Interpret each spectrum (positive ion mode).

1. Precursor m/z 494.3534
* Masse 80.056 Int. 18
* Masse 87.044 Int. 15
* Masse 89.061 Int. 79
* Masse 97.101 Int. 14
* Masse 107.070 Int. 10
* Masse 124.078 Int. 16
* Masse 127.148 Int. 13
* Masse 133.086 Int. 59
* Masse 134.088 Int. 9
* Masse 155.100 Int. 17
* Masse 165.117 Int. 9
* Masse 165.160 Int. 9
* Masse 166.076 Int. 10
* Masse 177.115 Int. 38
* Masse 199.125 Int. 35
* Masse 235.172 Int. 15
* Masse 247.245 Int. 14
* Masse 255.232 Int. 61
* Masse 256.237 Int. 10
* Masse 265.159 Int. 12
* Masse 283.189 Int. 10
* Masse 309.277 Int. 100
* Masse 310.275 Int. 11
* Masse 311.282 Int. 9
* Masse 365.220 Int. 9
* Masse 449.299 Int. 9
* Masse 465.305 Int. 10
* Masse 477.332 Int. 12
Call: Low-mass fragments fit 133.086 C6H13O3+, 127.148 C9H19+, 107.070 C4H11O3+, 97.101 C7H13+, 87.044 C4H7O2+. Possible markers: 133.086 (polyethylene glycol unit). No formula scored well. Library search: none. Elutes at 448 s.

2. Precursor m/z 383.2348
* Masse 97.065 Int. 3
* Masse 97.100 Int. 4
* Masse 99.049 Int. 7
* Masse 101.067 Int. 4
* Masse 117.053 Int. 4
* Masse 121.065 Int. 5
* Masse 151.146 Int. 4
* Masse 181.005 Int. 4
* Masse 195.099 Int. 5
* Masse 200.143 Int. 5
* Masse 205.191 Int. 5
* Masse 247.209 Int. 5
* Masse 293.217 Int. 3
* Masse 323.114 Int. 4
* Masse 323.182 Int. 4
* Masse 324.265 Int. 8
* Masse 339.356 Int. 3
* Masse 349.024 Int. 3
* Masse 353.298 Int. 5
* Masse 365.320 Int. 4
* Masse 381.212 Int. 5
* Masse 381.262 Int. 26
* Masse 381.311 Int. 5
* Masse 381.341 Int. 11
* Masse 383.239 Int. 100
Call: Low-mass fragments fit 117.053 C5H9O3+, 97.100 C7H13+. No formula scored well. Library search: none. Elutes at 425 s.

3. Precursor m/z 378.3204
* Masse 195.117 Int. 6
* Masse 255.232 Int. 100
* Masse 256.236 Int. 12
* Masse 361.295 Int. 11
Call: C20H44NO5+; most likely C20H40O5 as [M+NH4]+. No structure assigned. Much of the strong signal is not assigned to this ion. Elutes at 423 s.

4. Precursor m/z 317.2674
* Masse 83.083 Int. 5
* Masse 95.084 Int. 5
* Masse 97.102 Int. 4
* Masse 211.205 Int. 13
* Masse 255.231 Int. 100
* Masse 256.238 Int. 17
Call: Likely 2-(2-hydroxyethoxy)ethyl tetradecanoate, CCCCCCCCCCCCCC(=O)OCCOCCO or a close isomer (C18H36O4, [M+H]+). Class: Fatty Acyls. Estimated probability 0.71. Elutes at 423 s.
Peak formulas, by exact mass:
  255.231 = C16H31O2+
  211.205 = C14H27O+
  97.102 = C7H13+
  95.084 = C7H11+
Chance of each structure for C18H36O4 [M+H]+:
  2-(2-hydroxyethoxy)ethyl tetradecanoate, CCCCCCCCCCCCCC(=O)OCCOCCO (0.71)
  something else (0.29)

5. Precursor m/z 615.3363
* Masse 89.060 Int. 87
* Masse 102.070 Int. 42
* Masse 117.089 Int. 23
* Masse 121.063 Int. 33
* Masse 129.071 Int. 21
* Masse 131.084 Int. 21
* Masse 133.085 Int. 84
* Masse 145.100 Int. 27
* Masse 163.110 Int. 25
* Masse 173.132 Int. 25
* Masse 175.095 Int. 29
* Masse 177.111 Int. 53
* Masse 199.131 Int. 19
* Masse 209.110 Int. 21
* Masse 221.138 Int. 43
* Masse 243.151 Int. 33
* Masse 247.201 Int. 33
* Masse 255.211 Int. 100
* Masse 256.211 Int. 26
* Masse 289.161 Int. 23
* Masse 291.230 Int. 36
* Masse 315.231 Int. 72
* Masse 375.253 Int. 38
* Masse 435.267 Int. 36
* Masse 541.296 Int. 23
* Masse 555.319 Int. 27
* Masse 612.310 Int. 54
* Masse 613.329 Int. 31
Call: Mass differences fit C12H20O10 to 291.230. Low-mass fragments fit 173.132 C13H17+, 145.100 C11H13+, 89.060 C4H9O2+. Possible markers: 89.060 (polyethylene glycol unit). No formula scored well. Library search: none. Elutes at 368 s.

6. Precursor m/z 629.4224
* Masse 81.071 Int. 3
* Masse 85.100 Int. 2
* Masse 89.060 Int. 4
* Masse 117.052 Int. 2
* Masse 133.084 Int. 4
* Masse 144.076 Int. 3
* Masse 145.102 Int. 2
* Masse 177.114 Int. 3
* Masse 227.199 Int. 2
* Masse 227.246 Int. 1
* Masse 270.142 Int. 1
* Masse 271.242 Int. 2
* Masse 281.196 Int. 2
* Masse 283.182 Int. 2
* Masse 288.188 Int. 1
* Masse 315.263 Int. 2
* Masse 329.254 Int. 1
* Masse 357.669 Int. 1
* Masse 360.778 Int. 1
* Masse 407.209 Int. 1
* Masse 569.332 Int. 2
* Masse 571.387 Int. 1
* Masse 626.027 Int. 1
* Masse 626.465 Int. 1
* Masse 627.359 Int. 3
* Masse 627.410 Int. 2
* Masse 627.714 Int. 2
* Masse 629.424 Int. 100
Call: Best ion formula, uncertain: C34H61O10+. This scan alone may not settle the call. Elutes at 406 s.

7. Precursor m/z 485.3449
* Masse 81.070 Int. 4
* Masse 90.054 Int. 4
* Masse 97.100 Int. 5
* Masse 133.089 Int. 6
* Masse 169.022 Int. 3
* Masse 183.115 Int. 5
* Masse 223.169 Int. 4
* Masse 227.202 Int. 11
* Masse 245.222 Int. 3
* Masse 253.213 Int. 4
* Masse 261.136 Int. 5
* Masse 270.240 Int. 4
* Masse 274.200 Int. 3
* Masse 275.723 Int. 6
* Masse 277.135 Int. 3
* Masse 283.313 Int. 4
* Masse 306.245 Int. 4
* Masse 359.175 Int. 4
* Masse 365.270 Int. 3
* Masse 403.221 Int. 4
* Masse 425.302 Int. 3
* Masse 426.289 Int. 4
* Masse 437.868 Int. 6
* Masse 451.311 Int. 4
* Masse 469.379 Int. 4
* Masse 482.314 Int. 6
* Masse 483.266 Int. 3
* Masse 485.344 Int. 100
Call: Low-mass fragments fit 97.100 C7H13+, 90.054 C3H8NO2+, 81.070 C6H9+. No formula scored well. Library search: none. Elutes at 439 s.

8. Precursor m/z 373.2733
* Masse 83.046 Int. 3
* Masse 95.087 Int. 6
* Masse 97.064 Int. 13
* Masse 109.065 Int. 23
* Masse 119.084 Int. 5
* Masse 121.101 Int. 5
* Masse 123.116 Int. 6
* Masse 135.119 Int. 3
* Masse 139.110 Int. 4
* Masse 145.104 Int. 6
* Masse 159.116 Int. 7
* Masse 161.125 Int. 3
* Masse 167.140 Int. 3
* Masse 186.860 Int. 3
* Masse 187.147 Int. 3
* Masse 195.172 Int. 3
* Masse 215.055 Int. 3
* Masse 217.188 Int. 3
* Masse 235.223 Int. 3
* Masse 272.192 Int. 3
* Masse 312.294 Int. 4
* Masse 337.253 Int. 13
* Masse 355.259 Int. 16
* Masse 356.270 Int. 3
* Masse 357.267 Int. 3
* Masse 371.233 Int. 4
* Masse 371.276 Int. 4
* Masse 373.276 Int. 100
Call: Low-mass fragments fit 159.116 C12H15+, 123.116 C9H15+, 121.101 C9H13+, 119.084 C9H11+. No formula scored well. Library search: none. Elutes at 364 s.

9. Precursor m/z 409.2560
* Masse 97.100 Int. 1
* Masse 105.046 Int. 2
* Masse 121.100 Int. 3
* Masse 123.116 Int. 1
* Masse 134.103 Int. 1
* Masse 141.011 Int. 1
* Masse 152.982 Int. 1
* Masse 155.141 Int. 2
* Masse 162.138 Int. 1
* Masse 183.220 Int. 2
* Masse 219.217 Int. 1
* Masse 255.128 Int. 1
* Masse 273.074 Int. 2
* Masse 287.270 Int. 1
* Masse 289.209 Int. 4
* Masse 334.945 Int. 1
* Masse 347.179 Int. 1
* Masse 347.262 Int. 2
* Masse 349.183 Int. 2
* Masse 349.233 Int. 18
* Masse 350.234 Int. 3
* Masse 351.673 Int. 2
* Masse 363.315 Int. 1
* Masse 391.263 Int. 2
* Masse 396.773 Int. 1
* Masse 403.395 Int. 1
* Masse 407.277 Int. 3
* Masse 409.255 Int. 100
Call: Best ion formula, uncertain: C21H38NaO6+. Estimated probability 0.59. Elutes at 406 s.
Peak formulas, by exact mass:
  409.255 = precursor
  349.233 = C19H34NaO4+
  123.116 = C9H15+
  121.100 = C9H13+
  97.100 = C7H13+
Chance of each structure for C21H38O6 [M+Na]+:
  8-acetyloxy-2,2,14,14-tetramethylpentadecanedioic acid, CC(=O)OC(CCCCCC(C)(C)C(=O)O)CCCCCC(C)(C)C(=O)O (0.20)
  something else (0.80)

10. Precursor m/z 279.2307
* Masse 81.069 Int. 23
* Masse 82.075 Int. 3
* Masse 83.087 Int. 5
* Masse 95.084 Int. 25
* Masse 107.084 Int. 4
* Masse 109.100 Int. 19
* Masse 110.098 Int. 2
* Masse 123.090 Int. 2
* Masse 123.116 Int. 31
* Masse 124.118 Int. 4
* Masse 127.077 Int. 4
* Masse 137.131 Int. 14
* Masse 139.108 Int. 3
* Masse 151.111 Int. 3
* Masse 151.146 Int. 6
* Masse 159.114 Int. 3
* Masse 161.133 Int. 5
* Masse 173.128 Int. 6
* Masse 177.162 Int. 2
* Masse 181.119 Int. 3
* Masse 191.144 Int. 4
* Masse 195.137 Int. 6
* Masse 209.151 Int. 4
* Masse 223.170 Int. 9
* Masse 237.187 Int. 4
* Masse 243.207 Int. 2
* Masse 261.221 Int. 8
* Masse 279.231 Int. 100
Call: Composition C18H31O2+; not identified further. This scan alone may not settle the call. Estimated probability 0.97. Elutes at 419 s.
Peak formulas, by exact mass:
  279.231 = precursor
  261.221 = C18H29O+
  195.137 = C12H19O2+
  177.162 = C13H21+
  151.111 = C10H15O+
  137.131 = C10H17+
  123.116 = C9H15+
  109.100 = C8H13+
  107.084 = C8H11+
  81.069 = C6H9+

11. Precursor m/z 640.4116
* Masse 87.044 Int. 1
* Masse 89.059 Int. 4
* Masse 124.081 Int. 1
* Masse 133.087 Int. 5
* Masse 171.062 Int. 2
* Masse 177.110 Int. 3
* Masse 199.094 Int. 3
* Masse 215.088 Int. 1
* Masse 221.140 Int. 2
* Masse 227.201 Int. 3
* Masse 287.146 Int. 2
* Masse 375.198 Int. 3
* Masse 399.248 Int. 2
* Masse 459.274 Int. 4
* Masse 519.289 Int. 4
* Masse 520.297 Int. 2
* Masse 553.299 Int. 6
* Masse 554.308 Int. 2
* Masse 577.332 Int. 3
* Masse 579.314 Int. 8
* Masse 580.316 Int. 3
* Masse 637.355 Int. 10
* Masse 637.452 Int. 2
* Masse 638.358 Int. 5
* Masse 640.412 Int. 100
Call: Best ion formula, uncertain: C35H59O10+. What was isolated is the M+1 isotope of that ion. Elutes at 387 s.

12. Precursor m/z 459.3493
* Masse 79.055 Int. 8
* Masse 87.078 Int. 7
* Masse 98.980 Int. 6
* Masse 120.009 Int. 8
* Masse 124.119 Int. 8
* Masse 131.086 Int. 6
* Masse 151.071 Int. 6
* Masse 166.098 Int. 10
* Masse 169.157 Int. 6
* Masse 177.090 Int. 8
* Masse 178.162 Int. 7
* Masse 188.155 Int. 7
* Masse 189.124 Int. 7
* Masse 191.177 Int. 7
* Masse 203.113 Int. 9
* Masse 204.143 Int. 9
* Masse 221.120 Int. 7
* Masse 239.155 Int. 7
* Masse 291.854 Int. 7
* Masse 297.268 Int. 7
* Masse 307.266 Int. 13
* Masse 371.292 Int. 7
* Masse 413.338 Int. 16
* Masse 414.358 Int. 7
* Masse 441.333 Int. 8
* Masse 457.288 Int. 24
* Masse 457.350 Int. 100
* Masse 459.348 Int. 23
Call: Best ion formula, uncertain: C29H47O4+. This scan alone may not settle the call. Elutes at 439 s.

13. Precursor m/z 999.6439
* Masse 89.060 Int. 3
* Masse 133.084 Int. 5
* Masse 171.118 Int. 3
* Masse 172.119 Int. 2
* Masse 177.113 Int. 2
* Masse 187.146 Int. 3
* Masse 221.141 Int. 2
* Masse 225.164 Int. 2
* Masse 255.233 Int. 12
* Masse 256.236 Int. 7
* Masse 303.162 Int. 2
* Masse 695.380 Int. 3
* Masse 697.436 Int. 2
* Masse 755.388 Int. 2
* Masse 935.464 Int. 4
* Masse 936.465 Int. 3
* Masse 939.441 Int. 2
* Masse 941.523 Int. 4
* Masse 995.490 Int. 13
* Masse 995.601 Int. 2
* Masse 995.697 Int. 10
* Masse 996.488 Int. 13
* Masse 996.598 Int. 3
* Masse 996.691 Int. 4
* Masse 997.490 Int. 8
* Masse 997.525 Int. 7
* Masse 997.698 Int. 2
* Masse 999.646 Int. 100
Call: Best ion formula, uncertain: C48H96NaO19+. Another ion of the same compound would help confirm this. Elutes at 408 s.

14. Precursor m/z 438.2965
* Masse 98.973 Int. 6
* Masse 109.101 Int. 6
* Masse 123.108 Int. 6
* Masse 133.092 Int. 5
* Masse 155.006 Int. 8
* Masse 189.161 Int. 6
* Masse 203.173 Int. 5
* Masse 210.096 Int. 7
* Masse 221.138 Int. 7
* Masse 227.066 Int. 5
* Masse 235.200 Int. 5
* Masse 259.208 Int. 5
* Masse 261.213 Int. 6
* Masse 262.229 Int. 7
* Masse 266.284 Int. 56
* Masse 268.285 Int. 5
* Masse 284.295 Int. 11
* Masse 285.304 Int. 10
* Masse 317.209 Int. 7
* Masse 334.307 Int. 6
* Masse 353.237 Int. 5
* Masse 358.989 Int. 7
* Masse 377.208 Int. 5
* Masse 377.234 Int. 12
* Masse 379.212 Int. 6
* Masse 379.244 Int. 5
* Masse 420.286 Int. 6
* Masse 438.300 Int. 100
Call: Mass differences fit H2O to 420.286. Low-mass fragments fit 109.101 C8H13+. No formula scored well. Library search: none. Elutes at 364 s.

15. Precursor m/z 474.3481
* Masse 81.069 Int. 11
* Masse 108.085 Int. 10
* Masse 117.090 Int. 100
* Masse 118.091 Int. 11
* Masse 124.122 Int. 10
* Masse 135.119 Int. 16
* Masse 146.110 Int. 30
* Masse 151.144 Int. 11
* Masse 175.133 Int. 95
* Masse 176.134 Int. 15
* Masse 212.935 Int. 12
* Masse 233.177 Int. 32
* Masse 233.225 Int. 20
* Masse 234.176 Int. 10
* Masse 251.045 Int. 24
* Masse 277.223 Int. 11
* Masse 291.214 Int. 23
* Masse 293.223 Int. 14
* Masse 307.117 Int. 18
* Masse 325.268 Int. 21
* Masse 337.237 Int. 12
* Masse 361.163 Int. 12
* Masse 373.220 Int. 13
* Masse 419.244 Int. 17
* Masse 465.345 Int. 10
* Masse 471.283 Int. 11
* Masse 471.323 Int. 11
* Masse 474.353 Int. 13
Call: Low-mass fragments fit 81.069 C6H9+. No formula scored well. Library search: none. Elutes at 396 s.

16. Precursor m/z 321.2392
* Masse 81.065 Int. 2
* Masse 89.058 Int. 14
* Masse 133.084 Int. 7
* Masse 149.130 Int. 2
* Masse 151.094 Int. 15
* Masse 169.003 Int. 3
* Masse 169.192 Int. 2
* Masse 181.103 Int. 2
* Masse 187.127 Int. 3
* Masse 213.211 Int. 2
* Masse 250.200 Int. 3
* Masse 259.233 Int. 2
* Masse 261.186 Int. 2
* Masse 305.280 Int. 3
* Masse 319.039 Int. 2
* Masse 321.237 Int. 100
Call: Best ion formula, uncertain: C18H34NaO3+. This scan alone may not settle the call. Elutes at 402 s.

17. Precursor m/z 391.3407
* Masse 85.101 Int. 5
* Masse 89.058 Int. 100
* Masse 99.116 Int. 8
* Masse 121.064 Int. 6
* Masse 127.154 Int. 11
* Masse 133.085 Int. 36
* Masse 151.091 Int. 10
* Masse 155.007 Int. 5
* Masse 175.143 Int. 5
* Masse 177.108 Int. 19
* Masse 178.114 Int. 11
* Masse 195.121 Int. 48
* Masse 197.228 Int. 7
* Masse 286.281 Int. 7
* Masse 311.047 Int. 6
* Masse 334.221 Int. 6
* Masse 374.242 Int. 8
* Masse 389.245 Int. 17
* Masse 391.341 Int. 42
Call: C22H47O5+; most likely C22H46O5 as [M+H]+. No structure assigned. This scan alone may not settle the call. Estimated probability 0.89. Elutes at 442 s.
Peak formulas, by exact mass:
  391.341 = precursor
  195.121 = C8H19O5+
  121.064 = C8H9O+
  99.116 = C7H15+
  85.101 = C6H13+
Chance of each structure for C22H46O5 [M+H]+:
  2-[2-[2-(2-tetradecoxyethoxy)ethoxy]ethoxy]ethanol, CCCCCCCCCCCCCCOCCOCCOCCOCCO (0.39)
  something else (0.61)

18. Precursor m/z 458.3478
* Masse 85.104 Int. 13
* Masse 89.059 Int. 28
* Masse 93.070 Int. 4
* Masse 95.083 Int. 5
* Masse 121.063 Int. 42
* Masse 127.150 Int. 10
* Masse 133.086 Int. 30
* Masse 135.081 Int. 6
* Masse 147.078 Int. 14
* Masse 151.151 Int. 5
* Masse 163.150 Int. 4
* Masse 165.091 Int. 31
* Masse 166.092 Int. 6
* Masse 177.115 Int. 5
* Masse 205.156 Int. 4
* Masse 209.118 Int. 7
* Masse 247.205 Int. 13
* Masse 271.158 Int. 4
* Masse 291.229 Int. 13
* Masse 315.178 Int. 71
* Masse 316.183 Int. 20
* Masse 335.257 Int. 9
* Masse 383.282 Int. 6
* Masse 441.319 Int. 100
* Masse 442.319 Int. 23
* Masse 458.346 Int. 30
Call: C25H48NO6+; most likely C25H44O6 as [M+NH4]+. No structure assigned. This scan alone may not settle the call. Estimated probability 0.87. Elutes at 390 s.
Peak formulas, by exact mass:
  458.346 = precursor
  441.319 = C25H45O6+
  315.178 = C16H27O6+
  247.205 = C17H27O+
  165.091 = C10H13O2+
  121.063 = C8H9O+
  93.070 = C7H9+
Chance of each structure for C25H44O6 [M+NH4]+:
  CCCCCCC(C)(C)c1ccc(OCCOCCOCCOCCOCCO)cc1 (0.34)
  CCCCCCCCCc1ccc(OCCOCCOCCOCCOCCO)cc1 (0.04)
  CCCCCC(C)(CC)c1ccc(OCCOCCOCCOCCOCCO)cc1 (0.03)
  something else (0.59)

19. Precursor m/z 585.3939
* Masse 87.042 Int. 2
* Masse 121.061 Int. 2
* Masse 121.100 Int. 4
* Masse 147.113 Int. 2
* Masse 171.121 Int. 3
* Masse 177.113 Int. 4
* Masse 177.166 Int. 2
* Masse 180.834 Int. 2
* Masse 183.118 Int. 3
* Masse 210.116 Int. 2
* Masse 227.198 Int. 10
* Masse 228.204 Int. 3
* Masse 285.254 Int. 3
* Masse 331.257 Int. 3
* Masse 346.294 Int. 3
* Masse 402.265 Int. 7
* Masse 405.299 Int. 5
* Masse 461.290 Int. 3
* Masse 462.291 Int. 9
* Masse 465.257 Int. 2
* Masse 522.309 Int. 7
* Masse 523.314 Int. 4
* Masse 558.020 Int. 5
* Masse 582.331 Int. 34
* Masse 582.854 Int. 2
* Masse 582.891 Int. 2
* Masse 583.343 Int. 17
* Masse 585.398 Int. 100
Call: Low-mass fragments fit 121.100 C9H13+. No formula scored well. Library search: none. Elutes at 407 s.

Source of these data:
Source: Homo sapiens
MS platform: maXis impact HD
Material: stool (fecal swab)
Method: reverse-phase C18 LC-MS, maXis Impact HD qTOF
Extract: 90% ethanol-water
Title: American Gut Phase 1 - Metabolomics
MassIVE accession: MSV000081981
